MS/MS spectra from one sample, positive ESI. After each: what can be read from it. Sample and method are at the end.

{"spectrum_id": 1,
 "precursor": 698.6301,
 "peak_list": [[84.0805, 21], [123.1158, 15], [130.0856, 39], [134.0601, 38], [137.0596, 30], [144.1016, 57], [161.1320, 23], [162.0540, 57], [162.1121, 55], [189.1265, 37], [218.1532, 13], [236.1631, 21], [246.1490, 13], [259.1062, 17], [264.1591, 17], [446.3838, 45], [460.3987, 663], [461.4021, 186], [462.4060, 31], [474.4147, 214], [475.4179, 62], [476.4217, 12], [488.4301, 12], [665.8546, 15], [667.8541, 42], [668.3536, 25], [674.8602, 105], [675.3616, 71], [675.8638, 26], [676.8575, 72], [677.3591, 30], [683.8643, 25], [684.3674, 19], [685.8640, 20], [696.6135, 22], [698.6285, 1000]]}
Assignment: Best ion formula, uncertain: C42H84NO6+. Eluted at 21.9 min.
Peaks: 130.0856 = C6H12NO2+; 134.0601 = C8H8NO+; 137.0596 = C8H9O2+; 144.1016 = C7H14NO2+; 162.0540 = C9H8NO2+; 162.1121 = C7H16NO3+; 189.1265 = C13H17O+; 446.3838 = C25H52NO5+; 460.3987 = C26H54NO5+; 474.4147 = C27H56NO5+; 698.6285 = C42H84NO6+ (precursor)

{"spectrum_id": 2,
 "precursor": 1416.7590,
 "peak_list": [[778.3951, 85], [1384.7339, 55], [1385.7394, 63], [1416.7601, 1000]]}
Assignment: Best ion formula, uncertain: C66H106N13O21+. Eluted at 22.0 min.

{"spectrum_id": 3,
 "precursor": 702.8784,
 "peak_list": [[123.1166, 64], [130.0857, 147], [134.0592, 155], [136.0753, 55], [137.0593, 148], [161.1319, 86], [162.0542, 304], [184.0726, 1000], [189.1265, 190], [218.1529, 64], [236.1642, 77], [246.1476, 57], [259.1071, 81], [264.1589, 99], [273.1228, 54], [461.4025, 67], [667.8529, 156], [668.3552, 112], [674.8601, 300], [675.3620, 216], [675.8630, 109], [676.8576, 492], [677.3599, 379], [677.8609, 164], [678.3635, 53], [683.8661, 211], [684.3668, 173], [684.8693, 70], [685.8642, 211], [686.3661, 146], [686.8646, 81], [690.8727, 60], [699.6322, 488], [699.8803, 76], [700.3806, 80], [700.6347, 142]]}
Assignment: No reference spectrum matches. No confident formula. Small ions: 161.1319 C12H17+, 123.1166 C9H15+. Eluted at 22.0 min.

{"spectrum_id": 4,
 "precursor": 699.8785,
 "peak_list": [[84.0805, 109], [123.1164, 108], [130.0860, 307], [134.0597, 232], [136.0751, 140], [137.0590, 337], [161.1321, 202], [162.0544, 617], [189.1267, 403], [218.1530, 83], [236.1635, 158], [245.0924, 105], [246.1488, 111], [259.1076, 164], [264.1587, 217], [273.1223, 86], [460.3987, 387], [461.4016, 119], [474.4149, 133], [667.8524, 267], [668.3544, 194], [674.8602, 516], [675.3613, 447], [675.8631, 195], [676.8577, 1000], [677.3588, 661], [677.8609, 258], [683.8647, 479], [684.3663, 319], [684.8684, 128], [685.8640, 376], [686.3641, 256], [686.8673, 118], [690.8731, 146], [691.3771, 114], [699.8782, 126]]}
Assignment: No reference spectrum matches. No confident formula. Precursor loses CH4O to 667.8524. Small ions: 161.1321 C12H17+, 123.1164 C9H15+, 84.0805 C5H10N+. Eluted at 22.0 min.

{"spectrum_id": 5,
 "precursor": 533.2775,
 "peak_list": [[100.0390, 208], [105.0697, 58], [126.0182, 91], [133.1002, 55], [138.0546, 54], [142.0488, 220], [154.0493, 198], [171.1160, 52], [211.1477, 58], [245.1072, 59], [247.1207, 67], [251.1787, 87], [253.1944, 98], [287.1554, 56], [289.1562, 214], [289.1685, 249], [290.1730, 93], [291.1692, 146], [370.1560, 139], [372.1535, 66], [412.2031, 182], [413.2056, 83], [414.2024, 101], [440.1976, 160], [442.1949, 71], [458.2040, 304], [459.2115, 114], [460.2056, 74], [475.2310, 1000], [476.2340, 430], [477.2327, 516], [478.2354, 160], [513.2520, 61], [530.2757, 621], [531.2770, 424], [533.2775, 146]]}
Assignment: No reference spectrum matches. No confident formula. Small ions: 126.0182 C5H4NO3+, 105.0697 C8H9+, 100.0390 C4H6NO2+. Eluted at 22.0 min.

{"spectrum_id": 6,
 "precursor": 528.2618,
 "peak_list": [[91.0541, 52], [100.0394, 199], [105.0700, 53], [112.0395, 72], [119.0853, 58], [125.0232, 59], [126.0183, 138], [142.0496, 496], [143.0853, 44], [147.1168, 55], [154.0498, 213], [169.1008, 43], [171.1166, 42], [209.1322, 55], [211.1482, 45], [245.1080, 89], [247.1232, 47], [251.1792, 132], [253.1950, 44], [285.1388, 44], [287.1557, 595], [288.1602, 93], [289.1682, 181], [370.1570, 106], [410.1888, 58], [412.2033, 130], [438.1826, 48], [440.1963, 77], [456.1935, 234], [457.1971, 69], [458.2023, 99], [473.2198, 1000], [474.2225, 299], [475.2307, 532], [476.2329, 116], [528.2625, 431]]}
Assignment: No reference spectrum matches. Tentative formulas, best first: C26H42NO8S+, score 0.18. Small ions: 126.0183 C5H4NO3+, 119.0853 C9H11+, 112.0395 C5H6NO2+, 105.0700 C8H9+, 100.0394 C4H6NO2+, 91.0541 C7H7+. Eluted at 24.1 min.

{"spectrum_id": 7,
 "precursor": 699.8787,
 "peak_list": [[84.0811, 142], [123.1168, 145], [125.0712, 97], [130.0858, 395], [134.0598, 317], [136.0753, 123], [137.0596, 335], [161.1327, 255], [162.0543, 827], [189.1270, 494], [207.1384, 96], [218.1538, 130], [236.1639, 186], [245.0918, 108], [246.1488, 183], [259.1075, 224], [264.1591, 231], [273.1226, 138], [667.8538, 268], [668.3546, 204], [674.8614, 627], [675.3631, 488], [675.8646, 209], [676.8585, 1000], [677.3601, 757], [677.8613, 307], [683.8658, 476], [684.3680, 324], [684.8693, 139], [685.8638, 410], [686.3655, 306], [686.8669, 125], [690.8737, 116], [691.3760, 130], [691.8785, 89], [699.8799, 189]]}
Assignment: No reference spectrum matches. No confident formula. Precursor loses CH4O to 667.8538. Small ions: 123.1168 C9H15+, 84.0811 C5H10N+. Eluted at 24.2 min.

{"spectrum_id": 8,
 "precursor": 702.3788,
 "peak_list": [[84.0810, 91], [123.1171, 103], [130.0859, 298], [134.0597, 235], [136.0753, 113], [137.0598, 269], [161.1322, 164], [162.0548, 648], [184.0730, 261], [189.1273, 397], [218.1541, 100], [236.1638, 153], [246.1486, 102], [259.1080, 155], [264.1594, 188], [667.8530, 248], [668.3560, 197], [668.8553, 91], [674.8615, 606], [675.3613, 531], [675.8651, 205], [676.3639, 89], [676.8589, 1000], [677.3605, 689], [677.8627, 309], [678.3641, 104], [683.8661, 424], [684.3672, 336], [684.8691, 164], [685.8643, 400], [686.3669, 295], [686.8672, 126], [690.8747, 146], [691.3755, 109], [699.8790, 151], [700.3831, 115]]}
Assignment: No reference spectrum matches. No confident formula. Precursor loses H2O to 684.3672, HCN to 675.3613. Small ions: 161.1322 C12H17+, 123.1171 C9H15+, 84.0810 C5H10N+. Eluted at 24.2 min.

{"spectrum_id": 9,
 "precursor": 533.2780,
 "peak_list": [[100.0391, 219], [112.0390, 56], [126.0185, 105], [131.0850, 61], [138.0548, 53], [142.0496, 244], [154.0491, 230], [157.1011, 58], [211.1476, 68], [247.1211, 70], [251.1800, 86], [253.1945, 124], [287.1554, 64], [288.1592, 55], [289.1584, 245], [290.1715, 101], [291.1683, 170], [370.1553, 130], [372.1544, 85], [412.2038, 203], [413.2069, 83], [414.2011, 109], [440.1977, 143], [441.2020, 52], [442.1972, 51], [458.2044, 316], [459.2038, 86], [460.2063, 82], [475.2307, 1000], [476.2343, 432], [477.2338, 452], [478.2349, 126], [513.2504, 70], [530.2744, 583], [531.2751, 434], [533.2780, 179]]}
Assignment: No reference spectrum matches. No confident formula. Small ions: 157.1011 C12H13+, 131.0850 C10H11+, 126.0185 C5H4NO3+, 112.0390 C5H6NO2+, 100.0391 C4H6NO2+. Eluted at 24.2 min.

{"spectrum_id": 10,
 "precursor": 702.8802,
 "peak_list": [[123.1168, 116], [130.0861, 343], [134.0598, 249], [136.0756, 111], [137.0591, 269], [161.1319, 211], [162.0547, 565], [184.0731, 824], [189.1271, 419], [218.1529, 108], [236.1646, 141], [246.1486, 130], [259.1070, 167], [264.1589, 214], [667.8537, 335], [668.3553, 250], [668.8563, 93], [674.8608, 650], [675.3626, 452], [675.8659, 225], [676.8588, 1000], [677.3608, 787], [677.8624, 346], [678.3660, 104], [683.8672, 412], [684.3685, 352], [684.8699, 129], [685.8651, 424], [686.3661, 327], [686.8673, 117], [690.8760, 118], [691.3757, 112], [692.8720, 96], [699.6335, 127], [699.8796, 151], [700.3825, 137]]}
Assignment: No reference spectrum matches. No confident formula. Small ions: 161.1319 C12H17+, 123.1168 C9H15+. Eluted at 24.3 min.

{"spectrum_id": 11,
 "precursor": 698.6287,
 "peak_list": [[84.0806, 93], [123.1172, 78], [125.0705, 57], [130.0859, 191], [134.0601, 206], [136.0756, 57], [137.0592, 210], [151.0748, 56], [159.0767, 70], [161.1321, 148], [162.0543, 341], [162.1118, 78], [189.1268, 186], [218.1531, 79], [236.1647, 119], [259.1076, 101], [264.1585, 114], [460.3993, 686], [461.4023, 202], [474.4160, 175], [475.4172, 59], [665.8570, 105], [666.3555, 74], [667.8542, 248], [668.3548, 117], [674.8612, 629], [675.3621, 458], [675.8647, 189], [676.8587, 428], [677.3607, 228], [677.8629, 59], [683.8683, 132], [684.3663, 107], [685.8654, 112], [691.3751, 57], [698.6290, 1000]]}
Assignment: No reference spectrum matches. No confident formula. Small ions: 161.1321 C12H17+, 123.1172 C9H15+, 84.0806 C5H10N+. Eluted at 24.4 min.

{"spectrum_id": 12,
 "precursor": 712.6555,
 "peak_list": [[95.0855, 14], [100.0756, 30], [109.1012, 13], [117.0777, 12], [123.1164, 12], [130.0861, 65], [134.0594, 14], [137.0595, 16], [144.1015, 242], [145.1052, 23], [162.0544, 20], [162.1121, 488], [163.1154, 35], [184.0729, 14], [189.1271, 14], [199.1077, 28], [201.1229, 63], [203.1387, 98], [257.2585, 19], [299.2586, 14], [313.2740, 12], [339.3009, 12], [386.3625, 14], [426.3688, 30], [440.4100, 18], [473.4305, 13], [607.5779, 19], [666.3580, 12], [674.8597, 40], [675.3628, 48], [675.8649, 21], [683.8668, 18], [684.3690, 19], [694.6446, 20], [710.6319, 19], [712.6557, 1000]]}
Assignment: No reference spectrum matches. Tentative formulas, best first: C42H86N3O5+, score 0.13. Eluted at 24.4 min.

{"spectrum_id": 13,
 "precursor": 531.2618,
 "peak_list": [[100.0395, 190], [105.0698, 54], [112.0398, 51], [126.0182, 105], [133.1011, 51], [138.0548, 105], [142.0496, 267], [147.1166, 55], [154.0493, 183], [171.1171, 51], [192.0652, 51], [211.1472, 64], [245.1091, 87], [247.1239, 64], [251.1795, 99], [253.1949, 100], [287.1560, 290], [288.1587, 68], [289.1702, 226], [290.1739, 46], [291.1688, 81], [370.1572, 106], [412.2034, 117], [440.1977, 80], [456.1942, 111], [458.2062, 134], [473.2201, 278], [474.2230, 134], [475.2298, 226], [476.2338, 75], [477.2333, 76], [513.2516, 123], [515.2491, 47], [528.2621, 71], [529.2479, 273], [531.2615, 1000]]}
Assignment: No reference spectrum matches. No confident formula. Precursor loses H2O to 513.2516, C3H9NO2 to 440.1977. Small ions: 147.1166 C11H15+, 133.1011 C10H13+, 126.0182 C5H4NO3+, 112.0398 C5H6NO2+, 105.0698 C8H9+, 100.0395 C4H6NO2+. Eluted at 24.6 min.

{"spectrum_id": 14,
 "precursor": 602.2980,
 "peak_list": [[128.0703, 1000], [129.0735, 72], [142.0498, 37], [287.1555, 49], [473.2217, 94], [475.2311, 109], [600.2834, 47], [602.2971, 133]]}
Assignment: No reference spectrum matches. Tentative formulas, best first: C29H48NO10S+, score 0.14. Eluted at 24.7 min.

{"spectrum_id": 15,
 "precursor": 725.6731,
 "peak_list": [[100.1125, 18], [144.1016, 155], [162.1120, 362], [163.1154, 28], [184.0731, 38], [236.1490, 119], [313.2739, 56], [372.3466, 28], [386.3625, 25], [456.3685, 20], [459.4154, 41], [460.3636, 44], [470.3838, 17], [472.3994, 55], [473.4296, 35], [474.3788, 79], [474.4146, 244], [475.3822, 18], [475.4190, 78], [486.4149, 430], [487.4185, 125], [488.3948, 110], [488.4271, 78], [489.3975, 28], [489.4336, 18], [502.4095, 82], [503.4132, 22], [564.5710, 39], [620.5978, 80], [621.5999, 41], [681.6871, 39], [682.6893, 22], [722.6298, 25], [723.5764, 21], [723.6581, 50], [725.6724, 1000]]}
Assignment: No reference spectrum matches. Tentative formulas, best first: C44H89N2O5+, score 0.09. Eluted at 24.8 min.

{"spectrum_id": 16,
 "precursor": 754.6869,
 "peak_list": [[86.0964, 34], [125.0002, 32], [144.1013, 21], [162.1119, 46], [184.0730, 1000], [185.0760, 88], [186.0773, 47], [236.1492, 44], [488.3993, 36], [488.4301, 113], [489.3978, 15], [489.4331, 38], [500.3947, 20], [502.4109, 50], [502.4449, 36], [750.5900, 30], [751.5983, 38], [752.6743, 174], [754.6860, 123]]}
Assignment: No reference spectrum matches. Tentative formulas, best first: C46H92NO6+, score 0.27. Eluted at 24.9 min.

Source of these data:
Species: Corallistidae (sponge)
Preparation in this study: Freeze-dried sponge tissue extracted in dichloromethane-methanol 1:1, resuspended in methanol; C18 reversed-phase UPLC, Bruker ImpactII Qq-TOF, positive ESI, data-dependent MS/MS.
Study design: Marine sponges of many genera from several tropical locations were profiled by LC-MS/MS to study bromotyrosine alkaloids and their link to the microbiome. The design is observational, comparing sponge genera, with technical replicate injections per specimen.
Extract: dichloromethane-methanol (1:1)
Setting: Solomon Islands
Material: frozen sponge tissue
Method: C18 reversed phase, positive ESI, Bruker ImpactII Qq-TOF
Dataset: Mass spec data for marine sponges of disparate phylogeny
